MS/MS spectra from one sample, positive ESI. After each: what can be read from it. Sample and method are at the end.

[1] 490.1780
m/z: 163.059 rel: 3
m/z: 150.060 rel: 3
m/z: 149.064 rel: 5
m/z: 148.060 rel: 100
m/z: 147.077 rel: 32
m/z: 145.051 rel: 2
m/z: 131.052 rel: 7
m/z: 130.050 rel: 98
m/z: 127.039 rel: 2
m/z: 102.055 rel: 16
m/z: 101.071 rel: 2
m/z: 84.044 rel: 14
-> Probably not a sample metabolite as such: magnesium adduct ion, MgC17H30N4O11+. Confidence 0.56. RT = 19 s

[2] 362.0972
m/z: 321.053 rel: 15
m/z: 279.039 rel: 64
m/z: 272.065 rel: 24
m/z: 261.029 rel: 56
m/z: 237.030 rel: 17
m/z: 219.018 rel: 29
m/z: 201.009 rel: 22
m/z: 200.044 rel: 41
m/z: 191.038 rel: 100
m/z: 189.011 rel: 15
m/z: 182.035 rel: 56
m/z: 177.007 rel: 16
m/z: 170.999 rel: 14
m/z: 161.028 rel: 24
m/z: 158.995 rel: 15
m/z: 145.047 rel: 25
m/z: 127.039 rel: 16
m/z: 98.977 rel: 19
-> Losses from the precursor: C6H10O5 to 200.044. Fragments with one fitting formula: 127.039 C6H7O3+. No confident formula. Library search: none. RT = 22 s

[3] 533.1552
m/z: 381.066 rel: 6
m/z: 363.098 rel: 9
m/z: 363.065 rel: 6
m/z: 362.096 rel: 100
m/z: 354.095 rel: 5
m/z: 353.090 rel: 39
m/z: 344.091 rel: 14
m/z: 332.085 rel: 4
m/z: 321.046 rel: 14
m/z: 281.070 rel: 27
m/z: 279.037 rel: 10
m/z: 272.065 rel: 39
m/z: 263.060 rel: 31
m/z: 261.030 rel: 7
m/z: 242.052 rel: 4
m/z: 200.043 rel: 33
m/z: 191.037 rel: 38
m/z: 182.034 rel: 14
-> Losses from the precursor: C6H12O6 to 353.090. Formula candidates: C20H29N4O11S+ (score 0.15, explains 100%). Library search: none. RT = 23 s

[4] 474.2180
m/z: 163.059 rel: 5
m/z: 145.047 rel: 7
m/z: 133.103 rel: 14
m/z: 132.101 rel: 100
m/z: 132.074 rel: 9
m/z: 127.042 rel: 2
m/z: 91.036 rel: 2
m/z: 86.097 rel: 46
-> Ion formula probably C18H36NO13+. This ion alone may not settle the call. Confidence 0.67. RT = 23 s.
Peak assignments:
- m/z 86.097 C5H12N+
- m/z 132.101 C6H14NO2+

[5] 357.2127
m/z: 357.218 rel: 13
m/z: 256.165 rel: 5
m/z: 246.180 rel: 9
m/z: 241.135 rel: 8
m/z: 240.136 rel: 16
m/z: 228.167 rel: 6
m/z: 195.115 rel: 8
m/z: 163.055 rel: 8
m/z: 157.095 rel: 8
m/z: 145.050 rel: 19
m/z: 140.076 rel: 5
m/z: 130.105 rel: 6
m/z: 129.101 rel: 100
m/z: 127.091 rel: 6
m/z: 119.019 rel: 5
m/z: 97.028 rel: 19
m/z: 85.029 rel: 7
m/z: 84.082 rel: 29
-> Ion formula probably C16H29N4O5+. This scan alone may not settle the call. RT = 38 s

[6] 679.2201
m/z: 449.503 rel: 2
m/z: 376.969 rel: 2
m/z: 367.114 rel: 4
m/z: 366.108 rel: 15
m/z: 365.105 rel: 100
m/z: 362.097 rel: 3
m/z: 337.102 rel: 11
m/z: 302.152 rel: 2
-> Formula candidates: C27H39N2O18+ (score 0.39, explains 90%). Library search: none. RT = 39 s

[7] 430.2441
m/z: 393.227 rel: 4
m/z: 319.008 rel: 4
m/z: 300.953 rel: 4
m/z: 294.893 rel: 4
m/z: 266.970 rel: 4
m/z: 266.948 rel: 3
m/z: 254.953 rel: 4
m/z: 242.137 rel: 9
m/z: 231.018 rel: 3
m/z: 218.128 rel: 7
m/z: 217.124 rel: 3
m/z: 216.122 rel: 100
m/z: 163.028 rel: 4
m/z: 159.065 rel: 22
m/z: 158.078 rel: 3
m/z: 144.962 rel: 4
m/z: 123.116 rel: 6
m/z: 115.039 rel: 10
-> Ion formula probably C21H36NO8+. This scan alone may not settle the call. Confidence 0.80. RT = 205 s.
Peak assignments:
- m/z 115.039 C5H7O3+
- m/z 159.065 C7H11O4+
- m/z 216.122 C10H18NO4+
- m/z 242.137 C12H20NO4+

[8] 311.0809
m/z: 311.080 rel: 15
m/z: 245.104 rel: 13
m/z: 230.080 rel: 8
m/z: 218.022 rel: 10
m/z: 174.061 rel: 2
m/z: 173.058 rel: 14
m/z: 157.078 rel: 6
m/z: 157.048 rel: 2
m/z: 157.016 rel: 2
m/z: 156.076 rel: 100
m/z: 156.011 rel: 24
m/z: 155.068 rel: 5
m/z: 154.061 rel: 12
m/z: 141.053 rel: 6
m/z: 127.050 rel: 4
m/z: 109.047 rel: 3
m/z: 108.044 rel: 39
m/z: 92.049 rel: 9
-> [M+H]+ of C12H14N4O4S, probably Sulfadimethoxine, COc1cc(NS(=O)(=O)c2ccc(N)cc2)nc(OC)n1. Likely class: Benzene and substituted derivatives. Confidence 0.78. RT = 231 s.
Peak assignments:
- m/z 92.049 C6H6N+
- m/z 108.044 C6H6NO+
- m/z 127.050 C5H7N2O2+
- m/z 154.061 C6H8N3O2+
- m/z 156.011 C6H6NO2S+
- m/z 156.076 C6H10N3O2+
- m/z 173.058 C9H7N3O+•
- m/z 218.022 C6H8N3O4S+ (loss of C6H7N)
- m/z 245.104 C12H13N4O2+ (loss of H2O2S)
- m/z 311.080 precursor
Candidates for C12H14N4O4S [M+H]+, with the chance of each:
- Sulfadimethoxine, COc1cc(NS(=O)(=O)c2ccc(N)cc2)nc(OC)n1 78%
- sulphamoprine, COc1cc(OC)nc(NS(=O)(=O)c2ccc(N)cc2)n1 9%
- Sulfadoxine, COc1ncnc(NS(=O)(=O)c2ccc(N)cc2)c1OC 5%
- something else 8%

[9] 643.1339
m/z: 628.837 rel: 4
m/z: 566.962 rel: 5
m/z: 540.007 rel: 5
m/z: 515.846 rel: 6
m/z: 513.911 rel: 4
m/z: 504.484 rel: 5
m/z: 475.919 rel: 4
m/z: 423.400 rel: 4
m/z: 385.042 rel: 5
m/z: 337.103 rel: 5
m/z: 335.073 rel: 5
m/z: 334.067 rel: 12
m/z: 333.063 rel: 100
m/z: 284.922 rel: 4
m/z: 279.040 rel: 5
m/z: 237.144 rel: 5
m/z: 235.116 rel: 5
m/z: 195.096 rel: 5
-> The ion is C24H28N8NaO8S2+. This scan alone may not settle the call. Confidence 0.95. RT = 233 s

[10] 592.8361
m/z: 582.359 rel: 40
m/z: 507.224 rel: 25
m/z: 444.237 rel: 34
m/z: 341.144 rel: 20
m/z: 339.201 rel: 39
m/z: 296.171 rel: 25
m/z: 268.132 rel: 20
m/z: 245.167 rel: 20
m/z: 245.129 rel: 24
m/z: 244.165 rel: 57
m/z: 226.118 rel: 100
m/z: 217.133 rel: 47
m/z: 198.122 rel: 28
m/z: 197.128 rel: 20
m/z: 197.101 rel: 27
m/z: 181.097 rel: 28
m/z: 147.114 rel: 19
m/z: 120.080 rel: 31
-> Fragments with one fitting formula: 120.080 C8H10N+. Commonly read as 120.080 (phenylalanine immonium), though other structures fit. No confident formula. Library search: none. RT = 239 s

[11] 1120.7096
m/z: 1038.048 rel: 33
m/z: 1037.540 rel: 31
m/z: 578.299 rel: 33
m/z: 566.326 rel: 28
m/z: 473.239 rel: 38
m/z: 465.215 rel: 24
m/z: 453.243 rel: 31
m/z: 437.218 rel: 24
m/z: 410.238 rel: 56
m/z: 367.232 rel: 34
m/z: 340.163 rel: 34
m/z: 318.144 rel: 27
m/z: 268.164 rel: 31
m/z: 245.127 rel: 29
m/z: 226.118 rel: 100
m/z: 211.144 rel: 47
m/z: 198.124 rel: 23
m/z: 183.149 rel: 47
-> No confident formula. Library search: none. RT = 280 s

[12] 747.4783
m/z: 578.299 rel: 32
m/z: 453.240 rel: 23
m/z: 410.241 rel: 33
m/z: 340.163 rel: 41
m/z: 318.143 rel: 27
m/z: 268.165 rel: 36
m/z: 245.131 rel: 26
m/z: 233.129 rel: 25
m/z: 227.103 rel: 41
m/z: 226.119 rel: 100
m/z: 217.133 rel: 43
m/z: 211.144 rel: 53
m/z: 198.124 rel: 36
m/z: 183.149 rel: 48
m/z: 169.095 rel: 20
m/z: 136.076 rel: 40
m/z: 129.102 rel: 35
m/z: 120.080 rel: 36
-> Fragments with one fitting formula: 136.076 C8H10NO+, 120.080 C8H10N+. Commonly read as 136.076 (tyrosine immonium), 120.080 (phenylalanine immonium), though other structures fit. No confident formula. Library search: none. RT = 282 s

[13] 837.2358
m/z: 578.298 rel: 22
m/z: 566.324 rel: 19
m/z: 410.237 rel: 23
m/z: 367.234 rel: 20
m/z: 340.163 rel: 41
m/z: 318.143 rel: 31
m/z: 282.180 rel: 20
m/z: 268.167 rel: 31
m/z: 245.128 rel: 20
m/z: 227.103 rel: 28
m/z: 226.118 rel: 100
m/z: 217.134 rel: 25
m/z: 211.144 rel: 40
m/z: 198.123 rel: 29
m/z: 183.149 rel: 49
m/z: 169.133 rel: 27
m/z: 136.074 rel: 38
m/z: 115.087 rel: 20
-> Fragments with one fitting formula: 115.087 C5H11N2O+. No confident formula. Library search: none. RT = 282 s

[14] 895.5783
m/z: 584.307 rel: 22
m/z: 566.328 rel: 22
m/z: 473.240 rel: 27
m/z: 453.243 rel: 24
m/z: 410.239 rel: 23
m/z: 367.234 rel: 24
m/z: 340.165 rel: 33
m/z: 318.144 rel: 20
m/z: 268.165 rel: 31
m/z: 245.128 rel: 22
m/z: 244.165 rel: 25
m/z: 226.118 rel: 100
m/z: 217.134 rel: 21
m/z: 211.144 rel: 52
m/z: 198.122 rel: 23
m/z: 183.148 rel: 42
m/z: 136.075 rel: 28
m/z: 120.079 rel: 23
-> No confident formula. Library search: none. RT = 290 s

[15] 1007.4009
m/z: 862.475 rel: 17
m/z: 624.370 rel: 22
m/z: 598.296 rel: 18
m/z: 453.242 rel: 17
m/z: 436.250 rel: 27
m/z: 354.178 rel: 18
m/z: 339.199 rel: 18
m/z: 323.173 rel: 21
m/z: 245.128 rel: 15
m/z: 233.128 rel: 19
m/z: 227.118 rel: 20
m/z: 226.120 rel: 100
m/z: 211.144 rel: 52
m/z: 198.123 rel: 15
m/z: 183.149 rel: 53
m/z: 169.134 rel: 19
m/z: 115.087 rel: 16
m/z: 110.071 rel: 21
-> Fragments with one fitting formula: 169.134 C9H17N2O+, 115.087 C5H11N2O+, 110.071 C5H8N3+. Commonly read as 110.071 (histidine immonium), though other structures fit. No confident formula. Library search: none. RT = 294 s

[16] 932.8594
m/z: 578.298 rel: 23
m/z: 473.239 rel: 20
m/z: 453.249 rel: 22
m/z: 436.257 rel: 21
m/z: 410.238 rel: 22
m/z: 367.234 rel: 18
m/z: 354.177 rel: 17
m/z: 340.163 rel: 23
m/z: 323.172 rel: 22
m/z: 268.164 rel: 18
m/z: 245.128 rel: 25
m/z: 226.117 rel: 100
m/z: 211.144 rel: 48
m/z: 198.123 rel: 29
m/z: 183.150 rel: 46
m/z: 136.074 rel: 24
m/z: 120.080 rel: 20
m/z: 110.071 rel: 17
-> Ion formula probably C59H114NO6+. This scan alone may not settle the call. Much of the strong signal is not assigned to this ion. RT = 294 s

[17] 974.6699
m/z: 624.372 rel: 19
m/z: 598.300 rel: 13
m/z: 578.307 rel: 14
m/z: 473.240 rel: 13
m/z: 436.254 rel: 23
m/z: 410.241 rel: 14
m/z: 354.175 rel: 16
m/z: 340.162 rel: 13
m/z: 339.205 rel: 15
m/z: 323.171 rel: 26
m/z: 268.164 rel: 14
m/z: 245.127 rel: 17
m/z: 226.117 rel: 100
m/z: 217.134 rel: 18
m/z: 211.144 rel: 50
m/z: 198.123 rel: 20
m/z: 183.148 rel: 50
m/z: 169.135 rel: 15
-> No confident formula. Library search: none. RT = 297 s

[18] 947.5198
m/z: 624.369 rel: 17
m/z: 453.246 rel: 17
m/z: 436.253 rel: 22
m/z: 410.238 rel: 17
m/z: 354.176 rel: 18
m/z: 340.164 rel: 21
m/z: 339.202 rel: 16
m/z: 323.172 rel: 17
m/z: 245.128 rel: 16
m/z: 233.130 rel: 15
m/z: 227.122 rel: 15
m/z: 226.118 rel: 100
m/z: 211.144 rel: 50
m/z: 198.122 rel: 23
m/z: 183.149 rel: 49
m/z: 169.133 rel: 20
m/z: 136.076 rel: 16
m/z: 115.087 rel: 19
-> Fragments with one fitting formula: 136.076 C8H10NO+, 115.087 C5H11N2O+. Commonly read as 136.076 (tyrosine immonium), though other structures fit. No confident formula. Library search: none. RT = 300 s

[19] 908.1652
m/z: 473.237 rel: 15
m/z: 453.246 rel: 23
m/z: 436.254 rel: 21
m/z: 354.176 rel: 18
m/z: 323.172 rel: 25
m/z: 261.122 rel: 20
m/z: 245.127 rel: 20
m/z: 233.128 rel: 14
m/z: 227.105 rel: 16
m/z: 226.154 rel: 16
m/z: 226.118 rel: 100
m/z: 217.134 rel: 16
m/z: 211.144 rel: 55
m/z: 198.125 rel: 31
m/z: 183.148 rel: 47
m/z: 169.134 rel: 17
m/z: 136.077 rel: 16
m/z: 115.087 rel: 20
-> Fragments with one fitting formula: 169.134 C9H17N2O+, 115.087 C5H11N2O+. No confident formula. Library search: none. RT = 300 s

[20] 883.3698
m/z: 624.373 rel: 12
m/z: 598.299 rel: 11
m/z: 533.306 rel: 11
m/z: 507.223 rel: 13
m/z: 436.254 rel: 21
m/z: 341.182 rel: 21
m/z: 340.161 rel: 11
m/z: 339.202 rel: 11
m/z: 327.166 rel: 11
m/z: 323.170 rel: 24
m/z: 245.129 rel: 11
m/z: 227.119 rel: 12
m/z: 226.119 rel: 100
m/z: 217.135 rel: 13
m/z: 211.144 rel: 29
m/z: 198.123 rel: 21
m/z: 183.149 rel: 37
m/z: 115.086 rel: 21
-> No confident formula. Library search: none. RT = 303 s

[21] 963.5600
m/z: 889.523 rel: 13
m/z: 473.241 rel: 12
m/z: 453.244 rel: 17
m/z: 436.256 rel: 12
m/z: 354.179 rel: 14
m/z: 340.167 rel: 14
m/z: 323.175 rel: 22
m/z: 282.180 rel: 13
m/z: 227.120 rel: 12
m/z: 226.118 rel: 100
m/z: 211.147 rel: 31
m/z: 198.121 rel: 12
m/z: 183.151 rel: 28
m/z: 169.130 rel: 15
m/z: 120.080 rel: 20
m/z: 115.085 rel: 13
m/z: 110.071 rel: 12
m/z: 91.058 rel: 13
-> Fragments with one fitting formula: 120.080 C8H10N+, 110.071 C5H8N3+. Commonly read as 120.080 (phenylalanine immonium), though other structures fit. No confident formula. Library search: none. RT = 312 s

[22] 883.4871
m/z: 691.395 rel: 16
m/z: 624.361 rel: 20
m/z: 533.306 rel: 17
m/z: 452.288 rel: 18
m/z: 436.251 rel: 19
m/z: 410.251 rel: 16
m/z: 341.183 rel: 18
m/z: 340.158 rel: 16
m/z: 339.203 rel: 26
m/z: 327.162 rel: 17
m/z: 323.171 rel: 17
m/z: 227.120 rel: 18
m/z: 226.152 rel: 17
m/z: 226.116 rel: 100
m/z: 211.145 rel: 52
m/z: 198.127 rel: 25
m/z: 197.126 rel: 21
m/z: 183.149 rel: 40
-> Ion formula probably C39H67N10O13+. Confidence 0.52. RT = 313 s.
Peak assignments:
- m/z 183.149 C10H19N2O+
- m/z 198.127 C14H16N+
- m/z 211.145 C11H19N2O2+
- m/z 340.158 C9H22N7O7+

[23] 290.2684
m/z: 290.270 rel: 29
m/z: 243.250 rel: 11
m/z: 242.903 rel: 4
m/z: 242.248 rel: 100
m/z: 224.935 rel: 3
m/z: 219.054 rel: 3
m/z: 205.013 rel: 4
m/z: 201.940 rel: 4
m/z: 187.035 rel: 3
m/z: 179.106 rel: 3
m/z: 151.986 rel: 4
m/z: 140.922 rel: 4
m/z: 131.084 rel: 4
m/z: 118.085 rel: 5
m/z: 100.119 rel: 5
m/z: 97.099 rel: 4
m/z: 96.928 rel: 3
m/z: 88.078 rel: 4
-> Ion formula probably C16H36NO3+. This scan alone may not settle the call. Confidence 0.84. RT = 322 s.
Peak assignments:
- m/z 242.248 C15H32NO+ (loss of CH4O2)
- m/z 290.270 precursor

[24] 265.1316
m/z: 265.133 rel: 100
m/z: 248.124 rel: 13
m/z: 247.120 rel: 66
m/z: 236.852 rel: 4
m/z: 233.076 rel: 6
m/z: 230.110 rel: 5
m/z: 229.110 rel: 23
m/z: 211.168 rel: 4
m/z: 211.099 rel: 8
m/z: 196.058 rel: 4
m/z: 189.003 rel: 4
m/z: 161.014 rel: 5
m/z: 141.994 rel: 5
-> Losses from the precursor: H2O to 247.120, 2 H2O to 229.110, 3 H2O to 211.099. Formula candidates: C10H22N2O4P+ (score 0.17, explains 44%). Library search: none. RT = 367 s

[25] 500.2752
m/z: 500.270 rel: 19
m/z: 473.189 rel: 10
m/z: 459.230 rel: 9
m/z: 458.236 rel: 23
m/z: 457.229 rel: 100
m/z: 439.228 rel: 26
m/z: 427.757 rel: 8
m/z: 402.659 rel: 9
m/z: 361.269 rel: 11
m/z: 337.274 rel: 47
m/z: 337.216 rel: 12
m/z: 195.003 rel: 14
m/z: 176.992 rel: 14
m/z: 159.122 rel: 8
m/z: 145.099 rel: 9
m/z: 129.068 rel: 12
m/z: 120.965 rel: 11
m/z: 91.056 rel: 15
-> The ion is C23H44NNaO7P+. RT = 376 s

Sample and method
Source: Homo sapiens
Mass spectrometer: maXis
Study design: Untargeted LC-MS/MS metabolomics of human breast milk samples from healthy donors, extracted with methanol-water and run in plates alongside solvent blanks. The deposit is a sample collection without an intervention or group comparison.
Run details: material: breast milk; extract: methanol-water (4:1); clinical group: healthy; method: positive ESI, C18 RP-UPLC, maXis Impact, 5 uL injection
Tags: breast milk, GNPS, SEED CMI
